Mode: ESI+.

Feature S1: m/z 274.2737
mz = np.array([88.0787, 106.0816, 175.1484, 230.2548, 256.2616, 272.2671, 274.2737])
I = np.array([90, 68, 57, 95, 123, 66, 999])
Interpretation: [M+H]+ of C16H35NO2; a weak lead is Lauryldiethanolamine, CCCCCCCCCCCCN(CCO)CCO or something close to it. tR 698 s.

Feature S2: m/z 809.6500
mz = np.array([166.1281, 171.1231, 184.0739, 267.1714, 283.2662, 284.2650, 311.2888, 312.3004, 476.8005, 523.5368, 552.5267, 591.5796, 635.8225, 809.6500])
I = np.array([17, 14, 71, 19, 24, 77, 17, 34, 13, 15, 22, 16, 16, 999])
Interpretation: Low-mass fragments fit 171.1231 C7H15N4O+. tR 704 s.

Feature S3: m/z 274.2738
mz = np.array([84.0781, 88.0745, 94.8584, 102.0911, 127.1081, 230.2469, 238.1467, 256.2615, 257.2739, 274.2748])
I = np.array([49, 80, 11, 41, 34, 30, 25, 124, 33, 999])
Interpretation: Losses from the precursor: H2O to 256.2615. Low-mass fragments fit 102.0911 C5H12NO+. tR 701 s.

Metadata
Source: Homo sapiens
Mass spectrometer: maXis
Sample metadata: material: feces (swab extract); extract: 90% ethanol; method: RP C18 LC-MS/MS positive, maXis qTOF
Study: AMG 500 antibiotics 09222016
Repository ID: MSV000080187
